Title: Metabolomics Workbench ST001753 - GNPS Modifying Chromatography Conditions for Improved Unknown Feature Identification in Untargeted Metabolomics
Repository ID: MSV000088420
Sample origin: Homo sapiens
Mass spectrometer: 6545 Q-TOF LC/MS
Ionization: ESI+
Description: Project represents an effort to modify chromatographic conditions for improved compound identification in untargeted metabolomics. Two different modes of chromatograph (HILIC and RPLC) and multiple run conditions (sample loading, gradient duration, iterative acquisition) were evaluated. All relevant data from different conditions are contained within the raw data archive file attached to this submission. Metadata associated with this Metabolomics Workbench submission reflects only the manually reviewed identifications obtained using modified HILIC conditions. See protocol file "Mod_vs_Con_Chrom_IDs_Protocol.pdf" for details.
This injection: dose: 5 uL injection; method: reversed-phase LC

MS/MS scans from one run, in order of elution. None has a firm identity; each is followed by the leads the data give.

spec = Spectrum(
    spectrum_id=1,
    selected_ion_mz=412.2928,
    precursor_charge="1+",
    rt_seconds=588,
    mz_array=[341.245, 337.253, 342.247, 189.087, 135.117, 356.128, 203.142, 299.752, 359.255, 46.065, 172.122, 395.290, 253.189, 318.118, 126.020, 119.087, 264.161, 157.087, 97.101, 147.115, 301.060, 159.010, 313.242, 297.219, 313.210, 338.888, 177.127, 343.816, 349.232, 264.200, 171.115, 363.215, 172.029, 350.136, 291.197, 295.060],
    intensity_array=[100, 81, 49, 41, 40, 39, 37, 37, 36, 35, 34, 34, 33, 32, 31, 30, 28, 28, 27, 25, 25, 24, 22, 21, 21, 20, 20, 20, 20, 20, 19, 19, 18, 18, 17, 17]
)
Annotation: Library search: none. No formula scored well. Small ions: 135.117 C10H15+, 97.101 C7H13+, 46.065 C2H8N+.

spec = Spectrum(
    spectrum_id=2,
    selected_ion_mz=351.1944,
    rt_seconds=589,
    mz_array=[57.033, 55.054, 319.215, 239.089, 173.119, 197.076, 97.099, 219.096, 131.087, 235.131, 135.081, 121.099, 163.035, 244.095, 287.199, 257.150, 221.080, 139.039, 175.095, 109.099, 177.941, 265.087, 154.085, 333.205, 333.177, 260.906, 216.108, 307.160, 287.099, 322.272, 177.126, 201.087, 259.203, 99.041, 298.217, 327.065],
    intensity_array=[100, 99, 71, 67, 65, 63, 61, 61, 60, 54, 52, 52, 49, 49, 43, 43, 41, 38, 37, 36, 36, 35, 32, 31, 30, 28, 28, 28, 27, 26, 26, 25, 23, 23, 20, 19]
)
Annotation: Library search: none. No formula scored well. Small ions: 135.081 C9H11O+, 57.033 C3H5O+, 55.054 C4H7+.

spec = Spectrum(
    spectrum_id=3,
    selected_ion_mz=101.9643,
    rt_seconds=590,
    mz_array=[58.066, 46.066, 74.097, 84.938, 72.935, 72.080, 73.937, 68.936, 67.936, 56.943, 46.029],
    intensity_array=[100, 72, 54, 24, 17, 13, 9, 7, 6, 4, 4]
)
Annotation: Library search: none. No formula scored well. Precursor loses NH3 to 84.938.

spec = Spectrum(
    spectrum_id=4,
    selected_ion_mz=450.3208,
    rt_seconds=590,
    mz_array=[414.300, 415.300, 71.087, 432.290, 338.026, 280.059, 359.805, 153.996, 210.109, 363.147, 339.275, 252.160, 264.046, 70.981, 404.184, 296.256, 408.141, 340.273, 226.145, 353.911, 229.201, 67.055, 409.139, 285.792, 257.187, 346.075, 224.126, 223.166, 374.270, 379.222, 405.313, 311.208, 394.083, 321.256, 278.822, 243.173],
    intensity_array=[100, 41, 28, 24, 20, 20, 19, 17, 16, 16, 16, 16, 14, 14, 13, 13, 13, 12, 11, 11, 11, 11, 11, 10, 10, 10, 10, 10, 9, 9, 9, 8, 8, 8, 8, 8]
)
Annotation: Ion formula probably C26H44NO5+. Some main peaks are unassigned, so the spectrum may be mixed.

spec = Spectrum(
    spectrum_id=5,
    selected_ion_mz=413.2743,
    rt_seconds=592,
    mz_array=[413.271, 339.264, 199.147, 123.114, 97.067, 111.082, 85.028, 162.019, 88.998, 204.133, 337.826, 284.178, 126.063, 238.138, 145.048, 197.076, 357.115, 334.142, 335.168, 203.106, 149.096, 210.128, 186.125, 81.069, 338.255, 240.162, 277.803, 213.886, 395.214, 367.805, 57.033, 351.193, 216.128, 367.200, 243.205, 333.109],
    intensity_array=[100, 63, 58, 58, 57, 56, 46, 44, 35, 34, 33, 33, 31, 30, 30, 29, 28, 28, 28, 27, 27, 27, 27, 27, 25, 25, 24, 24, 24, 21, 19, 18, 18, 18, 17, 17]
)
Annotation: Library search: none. No formula scored well. Small ions: 85.028 C4H5O2+, 57.033 C3H5O+.

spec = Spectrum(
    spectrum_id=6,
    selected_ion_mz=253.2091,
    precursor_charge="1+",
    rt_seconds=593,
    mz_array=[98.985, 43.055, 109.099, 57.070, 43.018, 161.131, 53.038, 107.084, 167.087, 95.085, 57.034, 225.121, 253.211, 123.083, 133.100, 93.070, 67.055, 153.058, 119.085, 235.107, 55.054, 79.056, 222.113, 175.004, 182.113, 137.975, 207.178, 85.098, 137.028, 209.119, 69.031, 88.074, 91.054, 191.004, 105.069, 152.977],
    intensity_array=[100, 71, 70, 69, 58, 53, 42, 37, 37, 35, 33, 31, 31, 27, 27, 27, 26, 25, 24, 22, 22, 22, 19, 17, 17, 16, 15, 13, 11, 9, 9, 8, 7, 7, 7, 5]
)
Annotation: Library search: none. No formula scored well. Small ions: 53.038 C4H5+, 43.055 C3H7+, 43.018 C2H3O+.

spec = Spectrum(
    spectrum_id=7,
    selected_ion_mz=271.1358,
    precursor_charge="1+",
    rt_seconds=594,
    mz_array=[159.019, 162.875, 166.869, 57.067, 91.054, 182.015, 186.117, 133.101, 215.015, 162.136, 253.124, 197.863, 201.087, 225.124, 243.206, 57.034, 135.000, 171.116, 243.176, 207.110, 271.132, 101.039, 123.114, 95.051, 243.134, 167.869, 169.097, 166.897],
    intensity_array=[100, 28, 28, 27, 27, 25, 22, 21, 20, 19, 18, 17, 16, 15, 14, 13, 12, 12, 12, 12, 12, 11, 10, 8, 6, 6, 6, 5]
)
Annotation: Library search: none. No formula scored well. Precursor loses H2O to 253.124. Small ions: 133.101 C10H13+, 91.054 C7H7+, 57.034 C3H5O+. Commonly read as 91.054 (benzyl or tropylium), though other structures fit.

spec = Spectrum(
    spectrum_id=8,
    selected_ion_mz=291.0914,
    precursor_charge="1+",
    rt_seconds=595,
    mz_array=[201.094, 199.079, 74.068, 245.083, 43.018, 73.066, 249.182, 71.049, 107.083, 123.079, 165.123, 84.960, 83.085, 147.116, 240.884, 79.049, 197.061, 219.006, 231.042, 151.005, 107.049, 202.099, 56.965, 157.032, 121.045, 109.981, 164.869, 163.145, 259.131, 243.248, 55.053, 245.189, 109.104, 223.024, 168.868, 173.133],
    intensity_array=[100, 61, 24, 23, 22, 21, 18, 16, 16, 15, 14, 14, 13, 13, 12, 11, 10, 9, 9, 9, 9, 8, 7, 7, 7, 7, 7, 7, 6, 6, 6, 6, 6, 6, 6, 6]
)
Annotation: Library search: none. Formula candidates: C13H15N4O2S+ (57% of fragment height). Small ions: 83.085 C6H11+, 55.053 C4H7+, 43.018 C2H3O+.

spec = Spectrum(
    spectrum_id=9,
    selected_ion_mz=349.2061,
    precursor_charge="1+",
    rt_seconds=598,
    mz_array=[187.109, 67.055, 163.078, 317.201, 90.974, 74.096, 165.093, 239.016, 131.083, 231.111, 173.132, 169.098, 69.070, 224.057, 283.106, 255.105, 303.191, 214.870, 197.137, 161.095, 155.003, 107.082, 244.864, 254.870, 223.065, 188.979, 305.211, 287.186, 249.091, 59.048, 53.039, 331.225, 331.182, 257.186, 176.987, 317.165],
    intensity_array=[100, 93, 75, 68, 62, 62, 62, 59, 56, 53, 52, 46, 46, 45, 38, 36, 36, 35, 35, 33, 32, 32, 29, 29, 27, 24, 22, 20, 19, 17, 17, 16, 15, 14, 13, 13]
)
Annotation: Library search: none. No formula scored well. Small ions: 74.096 C4H12N+, 69.070 C5H9+, 67.055 C5H7+, 59.048 C3H7O+, 53.039 C4H5+.

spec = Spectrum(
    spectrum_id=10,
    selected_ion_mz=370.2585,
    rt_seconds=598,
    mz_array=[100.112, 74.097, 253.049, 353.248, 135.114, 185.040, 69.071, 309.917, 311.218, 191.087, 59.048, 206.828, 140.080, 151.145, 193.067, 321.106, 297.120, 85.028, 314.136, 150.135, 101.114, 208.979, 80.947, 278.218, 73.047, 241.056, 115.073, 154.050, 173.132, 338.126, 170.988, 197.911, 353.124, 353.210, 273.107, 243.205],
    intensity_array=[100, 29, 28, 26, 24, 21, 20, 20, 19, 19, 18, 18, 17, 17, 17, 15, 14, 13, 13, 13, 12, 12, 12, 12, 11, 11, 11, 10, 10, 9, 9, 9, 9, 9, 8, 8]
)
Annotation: Ion formula probably C20H36NO5+. Some main peaks are unassigned, so the spectrum may be mixed.

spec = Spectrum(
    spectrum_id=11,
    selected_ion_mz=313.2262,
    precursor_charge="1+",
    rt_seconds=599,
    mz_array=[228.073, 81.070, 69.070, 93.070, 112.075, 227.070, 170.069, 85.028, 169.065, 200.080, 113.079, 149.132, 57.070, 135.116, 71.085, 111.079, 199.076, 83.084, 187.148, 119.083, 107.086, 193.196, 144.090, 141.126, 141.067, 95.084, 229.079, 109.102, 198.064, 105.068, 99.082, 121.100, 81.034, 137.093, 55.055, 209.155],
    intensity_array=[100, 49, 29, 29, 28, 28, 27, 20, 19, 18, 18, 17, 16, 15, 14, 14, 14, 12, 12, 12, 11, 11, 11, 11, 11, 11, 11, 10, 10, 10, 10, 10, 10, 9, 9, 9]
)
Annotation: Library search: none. No formula scored well. Small ions: 149.132 C11H17+, 109.102 C8H13+, 107.086 C8H11+, 93.070 C7H9+, 85.028 C4H5O2+, 81.070 C6H9+, 81.034 C5H5O+, 71.085 C5H11+, 69.070 C5H9+, 57.070 C4H9+, 55.055 C4H7+.

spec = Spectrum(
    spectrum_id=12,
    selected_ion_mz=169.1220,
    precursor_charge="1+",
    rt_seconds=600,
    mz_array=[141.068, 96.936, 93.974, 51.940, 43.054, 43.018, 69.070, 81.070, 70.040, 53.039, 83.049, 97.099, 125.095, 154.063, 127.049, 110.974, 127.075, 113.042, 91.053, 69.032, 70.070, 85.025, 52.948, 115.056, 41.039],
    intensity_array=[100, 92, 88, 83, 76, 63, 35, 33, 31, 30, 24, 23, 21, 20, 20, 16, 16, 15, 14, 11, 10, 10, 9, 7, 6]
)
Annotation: C10H17O2+; most likely C10H16O2 as [M+H]+. No structure assigned. Some main peaks are unassigned, so the spectrum may be mixed.

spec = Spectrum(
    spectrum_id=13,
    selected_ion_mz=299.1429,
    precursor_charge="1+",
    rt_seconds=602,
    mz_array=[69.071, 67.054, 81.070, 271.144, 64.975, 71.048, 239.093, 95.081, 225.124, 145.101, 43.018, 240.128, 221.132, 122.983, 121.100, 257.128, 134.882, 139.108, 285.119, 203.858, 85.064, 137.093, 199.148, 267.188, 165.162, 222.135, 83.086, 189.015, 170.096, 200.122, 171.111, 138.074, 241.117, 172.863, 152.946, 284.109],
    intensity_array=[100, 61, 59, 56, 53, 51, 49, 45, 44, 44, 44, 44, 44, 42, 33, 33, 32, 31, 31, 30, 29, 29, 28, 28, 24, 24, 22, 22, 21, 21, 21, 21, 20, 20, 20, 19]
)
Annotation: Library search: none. Formula candidates: C15H24O4P+ (63% of fragment height). Small ions: 145.101 C11H13+, 83.086 C6H11+, 81.070 C6H9+, 69.071 C5H9+, 67.054 C5H7+, 43.018 C2H3O+.

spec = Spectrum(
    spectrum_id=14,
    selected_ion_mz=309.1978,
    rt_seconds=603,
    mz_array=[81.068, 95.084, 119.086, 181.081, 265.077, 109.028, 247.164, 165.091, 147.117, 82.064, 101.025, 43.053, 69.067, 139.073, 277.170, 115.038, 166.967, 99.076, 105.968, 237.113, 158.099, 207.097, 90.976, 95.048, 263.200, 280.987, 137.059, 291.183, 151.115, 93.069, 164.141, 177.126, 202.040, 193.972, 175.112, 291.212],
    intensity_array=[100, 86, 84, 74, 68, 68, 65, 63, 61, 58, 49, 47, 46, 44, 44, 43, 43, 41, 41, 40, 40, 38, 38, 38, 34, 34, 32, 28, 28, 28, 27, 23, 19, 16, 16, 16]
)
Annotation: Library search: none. No formula scored well. Precursor loses CH4O to 277.170. Small ions: 147.117 C11H15+, 119.086 C9H11+, 43.053 C3H7+.

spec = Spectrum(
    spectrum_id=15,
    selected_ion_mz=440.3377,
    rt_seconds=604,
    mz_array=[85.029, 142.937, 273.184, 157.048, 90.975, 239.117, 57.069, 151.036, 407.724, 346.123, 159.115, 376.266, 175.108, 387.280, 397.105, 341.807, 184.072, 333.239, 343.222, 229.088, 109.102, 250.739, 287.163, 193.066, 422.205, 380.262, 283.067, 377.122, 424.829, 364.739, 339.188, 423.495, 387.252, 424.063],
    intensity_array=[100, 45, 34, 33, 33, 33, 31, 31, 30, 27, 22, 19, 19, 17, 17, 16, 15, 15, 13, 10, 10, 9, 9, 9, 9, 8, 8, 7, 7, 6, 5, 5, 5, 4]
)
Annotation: Ion formula probably C25H46NO5+.
